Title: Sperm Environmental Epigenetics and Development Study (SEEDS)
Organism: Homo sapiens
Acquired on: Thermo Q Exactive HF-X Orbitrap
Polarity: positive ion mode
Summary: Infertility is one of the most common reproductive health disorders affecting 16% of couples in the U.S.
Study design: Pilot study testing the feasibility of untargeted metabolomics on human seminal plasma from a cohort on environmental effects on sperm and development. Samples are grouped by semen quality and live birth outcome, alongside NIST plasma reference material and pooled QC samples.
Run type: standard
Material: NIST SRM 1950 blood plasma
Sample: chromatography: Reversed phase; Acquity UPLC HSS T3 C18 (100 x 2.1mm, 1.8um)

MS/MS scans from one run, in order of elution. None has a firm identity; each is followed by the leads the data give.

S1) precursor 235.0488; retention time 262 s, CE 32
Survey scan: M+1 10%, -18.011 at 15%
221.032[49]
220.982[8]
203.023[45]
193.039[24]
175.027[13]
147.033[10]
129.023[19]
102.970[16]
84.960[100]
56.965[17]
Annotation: Probably not a sample metabolite as such: calcium adduct ion, CaC8H14NO3Na+. Estimated probability 0.61.

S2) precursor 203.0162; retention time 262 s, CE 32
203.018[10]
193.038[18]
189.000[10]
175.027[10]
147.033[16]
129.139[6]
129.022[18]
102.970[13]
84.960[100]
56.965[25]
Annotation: The ion is C5H8NaO7+. This scan alone may not settle the call. Much of the strong signal is not assigned to this ion. The spectrum may be mixed.

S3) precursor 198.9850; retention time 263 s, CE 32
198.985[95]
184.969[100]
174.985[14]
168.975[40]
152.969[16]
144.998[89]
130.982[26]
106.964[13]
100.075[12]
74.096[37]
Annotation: Reads as inorganic or metal-containing ion. Estimated probability 0.80. The spectrum may be mixed.

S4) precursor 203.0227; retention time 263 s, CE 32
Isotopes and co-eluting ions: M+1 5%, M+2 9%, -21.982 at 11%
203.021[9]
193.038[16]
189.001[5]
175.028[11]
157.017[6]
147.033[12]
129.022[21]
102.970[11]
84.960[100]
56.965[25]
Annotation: Probably not a sample metabolite as such: calcium adduct ion, CaC6H11O5+. Estimated probability 0.87.

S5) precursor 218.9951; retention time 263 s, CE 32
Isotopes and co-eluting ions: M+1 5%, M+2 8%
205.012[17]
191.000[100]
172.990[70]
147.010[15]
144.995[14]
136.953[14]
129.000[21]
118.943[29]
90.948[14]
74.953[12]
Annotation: Probably not a sample metabolite as such: iron adduct ion, FeC7H10NO2Na+. Estimated probability 0.91.

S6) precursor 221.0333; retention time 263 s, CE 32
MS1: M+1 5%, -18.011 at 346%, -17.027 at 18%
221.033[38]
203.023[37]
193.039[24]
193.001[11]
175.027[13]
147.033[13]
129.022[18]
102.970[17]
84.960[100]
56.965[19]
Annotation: Probably not a sample metabolite as such: calcium adduct ion, CaC6H13O6+. Estimated probability 0.94.

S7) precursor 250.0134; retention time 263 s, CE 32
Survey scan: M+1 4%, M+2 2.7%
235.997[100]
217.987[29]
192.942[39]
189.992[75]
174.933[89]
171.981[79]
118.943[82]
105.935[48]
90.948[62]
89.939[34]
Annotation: Reads as inorganic or metal-containing ion. Estimated probability 0.80.

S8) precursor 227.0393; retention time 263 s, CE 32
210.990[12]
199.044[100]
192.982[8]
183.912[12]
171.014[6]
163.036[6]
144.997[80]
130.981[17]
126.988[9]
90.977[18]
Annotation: Precursor loses CO to 199.044. Formula candidates: C5H8N4NaO5+, score 0.17. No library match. The spectrum may be mixed.

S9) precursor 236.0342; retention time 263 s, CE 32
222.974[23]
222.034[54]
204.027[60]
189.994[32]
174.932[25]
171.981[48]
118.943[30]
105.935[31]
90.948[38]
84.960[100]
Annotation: Reads as inorganic or metal-containing ion. Estimated probability 0.80. The spectrum may be mixed.

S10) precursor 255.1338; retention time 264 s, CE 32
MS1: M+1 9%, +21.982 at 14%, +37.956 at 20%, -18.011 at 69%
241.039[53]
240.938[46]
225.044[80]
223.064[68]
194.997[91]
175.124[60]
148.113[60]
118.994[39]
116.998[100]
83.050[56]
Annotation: The ion is C12H19N2O4+. This scan alone may not settle the call. Much of the strong signal is not assigned to this ion.

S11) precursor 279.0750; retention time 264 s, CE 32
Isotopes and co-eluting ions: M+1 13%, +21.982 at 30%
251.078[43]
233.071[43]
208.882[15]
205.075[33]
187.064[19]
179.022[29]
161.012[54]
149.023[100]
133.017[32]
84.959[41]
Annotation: Precursor loses CH2O2 to 233.071, C2H2O3 to 205.075, C6H10O4 to 133.017. No formula scored well. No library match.

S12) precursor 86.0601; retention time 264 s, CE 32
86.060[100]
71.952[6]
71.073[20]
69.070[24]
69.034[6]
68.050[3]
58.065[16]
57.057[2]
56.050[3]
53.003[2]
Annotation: The ion is C4H8NO+. May be an in-source fragment. The spectrum may be mixed.

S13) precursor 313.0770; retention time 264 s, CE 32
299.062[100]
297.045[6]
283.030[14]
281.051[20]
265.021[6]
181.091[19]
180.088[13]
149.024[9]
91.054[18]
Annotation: Low-mass fragments fit 91.054 C7H7+. No formula scored well. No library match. The spectrum may be mixed.

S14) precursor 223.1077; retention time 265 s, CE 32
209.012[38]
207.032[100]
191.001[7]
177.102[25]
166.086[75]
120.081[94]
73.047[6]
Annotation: The ion is C11H15N2O3+. Estimated probability 1.00. The spectrum may be mixed.
Fragment ions: 120.081 C8H10N+; 166.086 C9H12NO2+ (loss of C2H3NO); 177.102 C10H13N2O+ (loss of CH2O2)

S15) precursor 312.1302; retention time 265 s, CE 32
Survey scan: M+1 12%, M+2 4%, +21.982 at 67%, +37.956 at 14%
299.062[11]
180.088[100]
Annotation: The ion is C12H18N5O5+. Estimated probability 0.99.
Fragment ions: 180.088 C7H10N5O+
Structure candidates for C12H17N5O5 [M+H]+, most likely first: N2,N2-Dimethylguanosine, CN(C)c1nc2c(ncn2C2OC(CO)C(O)C2O)c(=O)[nH]1: 0.14; something else: 0.86

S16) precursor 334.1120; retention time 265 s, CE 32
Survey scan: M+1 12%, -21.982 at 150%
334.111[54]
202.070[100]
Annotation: Best ion formula, uncertain: C12H17N5NaO5+. This scan alone may not settle the call. Estimated probability 0.75.
Fragment ions: 202.070 C7H9N5NaO+; 334.111 precursor
Structure candidates for C12H17N5O5 [M+Na]+, most likely first: N2,N2-Dimethylguanosine, CN(C)c1nc2c(ncn2C2OC(CO)C(O)C2O)c(=O)[nH]1: 0.25; CCNc1nc2c(ncn2C2OC(CO)C(O)C2O)c(=O)[nH]1: 0.03; something else: 0.72

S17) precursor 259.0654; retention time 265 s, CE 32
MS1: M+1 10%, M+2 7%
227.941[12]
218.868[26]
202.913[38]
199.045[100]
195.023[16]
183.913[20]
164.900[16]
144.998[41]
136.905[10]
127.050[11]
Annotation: Precursor loses C2H4O2 to 199.045. No formula scored well. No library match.

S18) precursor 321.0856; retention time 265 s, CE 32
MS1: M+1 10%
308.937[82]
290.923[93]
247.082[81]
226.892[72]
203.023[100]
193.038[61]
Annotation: Probably not a sample metabolite as such: calcium adduct ion, CaC11H21O8+. This scan alone may not settle the call. Estimated probability 0.69.

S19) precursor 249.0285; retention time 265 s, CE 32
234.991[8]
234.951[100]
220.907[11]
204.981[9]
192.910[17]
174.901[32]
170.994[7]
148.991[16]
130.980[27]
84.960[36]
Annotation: Reads as inorganic or metal-containing ion. Estimated probability 0.80. The spectrum may be mixed.

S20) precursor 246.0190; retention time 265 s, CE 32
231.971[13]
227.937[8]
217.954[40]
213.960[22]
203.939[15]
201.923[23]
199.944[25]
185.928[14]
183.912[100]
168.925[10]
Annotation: Reads as inorganic or metal-containing ion. Estimated probability 0.80. The spectrum may be mixed.

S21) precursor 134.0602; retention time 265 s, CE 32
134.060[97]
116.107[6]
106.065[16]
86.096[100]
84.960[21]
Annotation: Best ion formula, uncertain: C8H8NO+. This ion alone may not settle the call. The spectrum may be mixed.

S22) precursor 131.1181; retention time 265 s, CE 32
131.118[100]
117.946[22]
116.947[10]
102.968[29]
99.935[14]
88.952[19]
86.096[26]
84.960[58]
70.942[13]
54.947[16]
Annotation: Reads as inorganic or metal-containing ion. Estimated probability 0.80. The spectrum may be mixed.

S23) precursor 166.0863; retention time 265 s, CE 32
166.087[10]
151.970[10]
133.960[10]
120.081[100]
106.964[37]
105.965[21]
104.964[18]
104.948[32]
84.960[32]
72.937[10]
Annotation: The ion is C9H12NO2+. Much of the strong signal is not assigned to this ion. The spectrum may be mixed.

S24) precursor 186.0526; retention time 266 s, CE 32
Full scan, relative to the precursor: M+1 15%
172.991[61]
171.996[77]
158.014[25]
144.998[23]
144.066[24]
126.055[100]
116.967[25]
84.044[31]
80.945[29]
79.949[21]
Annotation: Best ion formula, uncertain: C9H9NNaO2+. This ion alone may not settle the call. Much of the strong signal is not assigned to this ion.

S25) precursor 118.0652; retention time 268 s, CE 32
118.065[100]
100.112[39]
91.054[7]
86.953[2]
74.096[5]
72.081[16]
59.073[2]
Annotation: The ion is C8H8N+. The spectrum may be mixed.

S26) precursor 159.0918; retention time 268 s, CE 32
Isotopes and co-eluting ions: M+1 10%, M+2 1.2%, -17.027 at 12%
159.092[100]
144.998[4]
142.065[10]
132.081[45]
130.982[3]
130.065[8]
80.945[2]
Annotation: Ion C10H11N2+, likely [M+H]+ of C10H10N2; structure open. Estimated probability 0.79.
Fragment ions: 130.065 C9H8N+ (loss of CH3N); 132.081 C9H10N+ (loss of HCN); 142.065 C10H8N+ (loss of NH3); 159.092 precursor
Structure candidates for C10H10N2 [M+H]+, most likely first: 1,2,3,4-tetrahydropyrrolo[2,3-b]indole, c1ccc2c3c([nH]c2c1)NCC3: 0.15; something else: 0.85

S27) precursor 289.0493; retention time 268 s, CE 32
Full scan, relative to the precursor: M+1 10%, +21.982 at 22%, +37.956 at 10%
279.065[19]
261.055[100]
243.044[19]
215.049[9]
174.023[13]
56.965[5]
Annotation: Precursor loses CO to 261.055, CH2O2 to 243.044. Formula candidates: C10H13N2O6S+, score 0.33. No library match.

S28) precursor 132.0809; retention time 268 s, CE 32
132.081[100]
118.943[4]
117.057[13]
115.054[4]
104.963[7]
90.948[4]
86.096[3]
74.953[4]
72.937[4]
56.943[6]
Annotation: The ion is C9H10N+. The spectrum may be mixed.

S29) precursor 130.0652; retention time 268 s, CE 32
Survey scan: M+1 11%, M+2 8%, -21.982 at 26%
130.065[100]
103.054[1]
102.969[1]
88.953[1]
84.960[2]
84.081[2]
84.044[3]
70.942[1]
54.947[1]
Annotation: The ion is C9H8N+. May be an in-source fragment.

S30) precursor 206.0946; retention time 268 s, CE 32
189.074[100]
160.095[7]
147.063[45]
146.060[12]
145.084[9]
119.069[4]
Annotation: Best ion formula, uncertain: C7H14N3O4+. The selected precursor is its M+2 isotope peak. Estimated probability 0.51. The spectrum may be mixed.

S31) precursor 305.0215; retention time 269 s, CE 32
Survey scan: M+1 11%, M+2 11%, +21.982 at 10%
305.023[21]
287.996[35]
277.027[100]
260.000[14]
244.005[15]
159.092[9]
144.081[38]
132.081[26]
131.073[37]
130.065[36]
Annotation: Precursor loses NH3 to 287.996, CO to 277.027, CH3NO to 260.000. Low-mass fragments fit 130.065 C9H8N+. No formula scored well. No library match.

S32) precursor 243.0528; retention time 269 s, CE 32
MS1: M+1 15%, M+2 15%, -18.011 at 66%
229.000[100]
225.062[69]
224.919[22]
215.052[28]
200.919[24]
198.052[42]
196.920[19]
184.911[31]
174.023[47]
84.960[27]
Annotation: The ion is C11H12KN2O2+. This ion alone may not settle the call.

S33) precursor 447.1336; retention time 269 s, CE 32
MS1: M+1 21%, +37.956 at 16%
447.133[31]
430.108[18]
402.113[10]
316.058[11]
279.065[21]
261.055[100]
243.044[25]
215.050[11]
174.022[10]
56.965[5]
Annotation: Precursor loses NH3 to 430.108, CH3NO to 402.113. No formula scored well. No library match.

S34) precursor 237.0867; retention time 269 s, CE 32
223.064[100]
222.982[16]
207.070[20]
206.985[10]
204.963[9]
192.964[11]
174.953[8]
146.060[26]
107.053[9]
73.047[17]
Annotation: Reads as siloxane background ion. Estimated probability 0.95. The spectrum may be mixed.
